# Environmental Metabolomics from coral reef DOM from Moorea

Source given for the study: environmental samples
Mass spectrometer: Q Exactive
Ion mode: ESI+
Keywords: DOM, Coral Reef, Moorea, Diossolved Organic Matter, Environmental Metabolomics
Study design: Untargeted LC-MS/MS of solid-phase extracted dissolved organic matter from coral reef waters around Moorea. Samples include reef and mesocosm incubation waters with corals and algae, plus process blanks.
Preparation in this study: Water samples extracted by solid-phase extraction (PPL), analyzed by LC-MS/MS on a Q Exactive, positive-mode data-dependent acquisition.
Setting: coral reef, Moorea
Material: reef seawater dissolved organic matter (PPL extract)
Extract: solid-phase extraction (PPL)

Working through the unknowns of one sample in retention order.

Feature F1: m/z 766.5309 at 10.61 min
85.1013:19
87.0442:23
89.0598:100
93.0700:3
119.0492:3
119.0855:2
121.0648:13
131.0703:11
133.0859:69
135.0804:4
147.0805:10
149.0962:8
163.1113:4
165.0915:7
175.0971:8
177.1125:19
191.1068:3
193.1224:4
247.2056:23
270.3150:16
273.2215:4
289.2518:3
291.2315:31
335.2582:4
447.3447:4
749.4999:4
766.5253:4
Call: Fragments with one fitting formula: 149.0962 C10H13O+, 133.0859 C6H13O3+, 131.0703 C6H11O3+, 121.0648 C8H9O+, 89.0598 C4H9O2+, 87.0442 C4H7O2+, 85.1013 C6H13+. Possible markers: 133.0859 (polyethylene glycol unit), 89.0598 (polyethylene glycol unit). No formula scored well. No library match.

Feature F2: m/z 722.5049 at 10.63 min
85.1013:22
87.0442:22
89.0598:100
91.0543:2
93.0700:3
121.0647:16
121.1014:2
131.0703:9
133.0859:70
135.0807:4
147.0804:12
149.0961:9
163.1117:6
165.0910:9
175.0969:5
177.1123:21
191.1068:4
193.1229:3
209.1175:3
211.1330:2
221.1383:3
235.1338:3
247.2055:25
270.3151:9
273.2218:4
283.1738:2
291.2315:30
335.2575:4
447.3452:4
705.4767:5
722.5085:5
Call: Fragments with one fitting formula: 165.0910 C10H13O2+, 163.1117 C11H15O+, 149.0961 C10H13O+, 133.0859 C6H13O3+, 131.0703 C6H11O3+, 121.0647 C8H9O+, 89.0598 C4H9O2+, 87.0442 C4H7O2+, 85.1013 C6H13+. Possible markers: 133.0859 (polyethylene glycol unit), 89.0598 (polyethylene glycol unit). No formula scored well. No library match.

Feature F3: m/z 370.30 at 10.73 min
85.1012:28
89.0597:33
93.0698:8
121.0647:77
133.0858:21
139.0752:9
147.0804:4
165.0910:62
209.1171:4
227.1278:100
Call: Fragments with one fitting formula: 165.0910 C10H13O2+, 139.0752 C8H11O2+, 133.0858 C6H13O3+, 121.0647 C8H9O+, 93.0698 C7H9+, 89.0597 C4H9O2+, 85.1012 C6H13+. Possible markers: 133.0858 (polyethylene glycol unit), 89.0597 (polyethylene glycol unit). No formula scored well. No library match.

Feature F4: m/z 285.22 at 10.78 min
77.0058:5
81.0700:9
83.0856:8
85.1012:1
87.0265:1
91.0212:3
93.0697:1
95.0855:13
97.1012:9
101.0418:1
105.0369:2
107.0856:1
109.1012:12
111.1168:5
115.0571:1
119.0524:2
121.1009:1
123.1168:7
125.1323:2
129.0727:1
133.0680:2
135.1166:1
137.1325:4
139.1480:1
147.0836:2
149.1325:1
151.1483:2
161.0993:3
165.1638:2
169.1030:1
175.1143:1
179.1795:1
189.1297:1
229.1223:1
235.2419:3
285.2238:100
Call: Fragments with one fitting formula: 165.1638 C12H21+, 151.1483 C11H19+, 139.1480 C10H19+, 137.1325 C10H17+, 135.1166 C10H15+, 125.1323 C9H17+, 123.1168 C9H15+, 121.1009 C9H13+, 111.1168 C8H15+, 109.1012 C8H13+, 107.0856 C8H11+, 97.1012 C7H13+, 95.0855 C7H11+, 93.0697 C7H9+, 85.1012 C6H13+, 83.0856 C6H11+, 81.0700 C6H9+. No formula scored well. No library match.

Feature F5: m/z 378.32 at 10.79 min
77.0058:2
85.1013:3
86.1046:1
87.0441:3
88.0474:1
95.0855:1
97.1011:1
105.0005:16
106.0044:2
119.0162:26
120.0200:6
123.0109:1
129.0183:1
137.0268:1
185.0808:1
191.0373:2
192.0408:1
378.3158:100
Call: Fragments with one fitting formula: 129.0183 C5H5O4+, 87.0441 C4H7O2+, 85.1013 C6H13+. No formula scored well. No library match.

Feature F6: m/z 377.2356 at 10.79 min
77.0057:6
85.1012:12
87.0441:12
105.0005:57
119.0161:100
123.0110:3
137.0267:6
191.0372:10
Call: Fragments with one fitting formula: 87.0441 C4H7O2+, 85.1012 C6H13+. No formula scored well. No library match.

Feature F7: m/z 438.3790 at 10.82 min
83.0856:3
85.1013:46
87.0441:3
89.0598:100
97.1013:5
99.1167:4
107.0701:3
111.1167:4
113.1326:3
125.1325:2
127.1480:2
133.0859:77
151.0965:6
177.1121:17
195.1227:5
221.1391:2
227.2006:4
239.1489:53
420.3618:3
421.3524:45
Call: Fragments with one fitting formula: 151.0965 C6H15O4+, 133.0859 C6H13O3+, 89.0598 C4H9O2+, 85.1013 C6H13+. Possible markers: 133.0859 (polyethylene glycol unit), 89.0598 (polyethylene glycol unit). No formula scored well. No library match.

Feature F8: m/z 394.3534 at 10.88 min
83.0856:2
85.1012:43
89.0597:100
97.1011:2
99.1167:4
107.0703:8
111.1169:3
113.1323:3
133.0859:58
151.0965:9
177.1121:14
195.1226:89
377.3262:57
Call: Fragments with one fitting formula: 151.0965 C6H15O4+, 133.0859 C6H13O3+, 107.0703 C4H11O3+, 89.0597 C4H9O2+, 85.1012 C6H13+. Possible markers: 133.0859 (polyethylene glycol unit), 89.0597 (polyethylene glycol unit). No formula scored well. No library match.

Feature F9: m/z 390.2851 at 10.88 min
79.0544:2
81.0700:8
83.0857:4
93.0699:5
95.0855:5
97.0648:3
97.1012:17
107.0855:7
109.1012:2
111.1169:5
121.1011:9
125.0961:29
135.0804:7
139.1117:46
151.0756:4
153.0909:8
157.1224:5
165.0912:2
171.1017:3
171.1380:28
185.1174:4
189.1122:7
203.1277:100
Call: Fragments with one fitting formula: 171.1380 C10H19O2+, 153.0909 C9H13O2+, 139.1117 C9H15O+, 135.0804 C9H11O+, 125.0961 C8H13O+, 121.1011 C9H13+, 107.0855 C8H11+, 97.1012 C7H13+, 81.0700 C6H9+. No formula scored well. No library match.

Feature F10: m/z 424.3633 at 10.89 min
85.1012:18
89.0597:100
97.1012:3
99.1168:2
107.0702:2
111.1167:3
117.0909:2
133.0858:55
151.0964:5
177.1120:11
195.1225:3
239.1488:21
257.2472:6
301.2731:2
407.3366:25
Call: Fragments with one fitting formula: 133.0858 C6H13O3+, 89.0597 C4H9O2+, 85.1012 C6H13+. Possible markers: 133.0858 (polyethylene glycol unit), 89.0597 (polyethylene glycol unit). No formula scored well. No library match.

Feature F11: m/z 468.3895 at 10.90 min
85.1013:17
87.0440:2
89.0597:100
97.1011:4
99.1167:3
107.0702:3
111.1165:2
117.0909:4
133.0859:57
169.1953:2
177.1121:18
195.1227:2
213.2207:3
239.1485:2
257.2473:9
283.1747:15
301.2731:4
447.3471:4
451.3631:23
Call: Fragments with one fitting formula: 133.0859 C6H13O3+, 89.0597 C4H9O2+, 85.1013 C6H13+. Possible markers: 133.0859 (polyethylene glycol unit), 89.0597 (polyethylene glycol unit). No formula scored well. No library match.

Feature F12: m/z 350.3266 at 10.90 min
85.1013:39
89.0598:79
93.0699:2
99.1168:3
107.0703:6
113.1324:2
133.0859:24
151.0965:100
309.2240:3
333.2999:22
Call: Fragments with one fitting formula: 151.0965 C6H15O4+, 133.0859 C6H13O3+, 107.0703 C4H11O3+, 89.0598 C4H9O2+, 85.1013 C6H13+. Possible markers: 133.0859 (polyethylene glycol unit), 89.0598 (polyethylene glycol unit). No formula scored well. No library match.

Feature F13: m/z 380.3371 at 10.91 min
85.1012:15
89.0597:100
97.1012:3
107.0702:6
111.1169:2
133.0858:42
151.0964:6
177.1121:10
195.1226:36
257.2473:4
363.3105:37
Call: Fragments with one fitting formula: 151.0964 C6H15O4+, 133.0858 C6H13O3+, 107.0702 C4H11O3+, 89.0597 C4H9O2+, 85.1012 C6H13+. Possible markers: 133.0858 (polyethylene glycol unit), 89.0597 (polyethylene glycol unit). No formula scored well. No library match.

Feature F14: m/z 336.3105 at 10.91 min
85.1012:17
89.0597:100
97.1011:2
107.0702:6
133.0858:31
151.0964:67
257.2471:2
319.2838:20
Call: Fragments with one fitting formula: 151.0964 C6H15O4+, 133.0858 C6H13O3+, 107.0702 C4H11O3+, 89.0597 C4H9O2+, 85.1012 C6H13+. Possible markers: 133.0858 (polyethylene glycol unit), 89.0597 (polyethylene glycol unit). No formula scored well. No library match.

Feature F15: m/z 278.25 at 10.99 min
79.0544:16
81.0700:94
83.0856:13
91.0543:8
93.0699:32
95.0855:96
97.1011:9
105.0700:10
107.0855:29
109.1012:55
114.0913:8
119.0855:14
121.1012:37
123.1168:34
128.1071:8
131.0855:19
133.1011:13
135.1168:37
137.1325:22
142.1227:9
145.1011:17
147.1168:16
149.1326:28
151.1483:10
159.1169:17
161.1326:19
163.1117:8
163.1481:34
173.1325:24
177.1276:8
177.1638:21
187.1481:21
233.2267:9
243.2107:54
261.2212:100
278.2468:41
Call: Fragments with one fitting formula: 151.1483 C11H19+, 79.0544 C6H7+. No formula scored well. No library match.

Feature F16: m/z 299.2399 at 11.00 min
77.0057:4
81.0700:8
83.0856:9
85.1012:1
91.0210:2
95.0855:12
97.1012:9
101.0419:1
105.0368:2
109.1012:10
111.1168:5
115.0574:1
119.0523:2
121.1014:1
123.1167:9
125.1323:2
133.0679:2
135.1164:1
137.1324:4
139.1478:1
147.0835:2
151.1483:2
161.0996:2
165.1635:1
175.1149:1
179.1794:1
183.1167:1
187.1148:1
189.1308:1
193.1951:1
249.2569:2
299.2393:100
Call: Fragments with one fitting formula: 165.1635 C12H21+, 151.1483 C11H19+, 139.1478 C10H19+, 137.1324 C10H17+, 125.1323 C9H17+, 123.1167 C9H15+, 111.1168 C8H15+, 109.1012 C8H13+, 97.1012 C7H13+, 95.0855 C7H11+, 85.1012 C6H13+, 83.0856 C6H11+, 81.0700 C6H9+. No formula scored well. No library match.
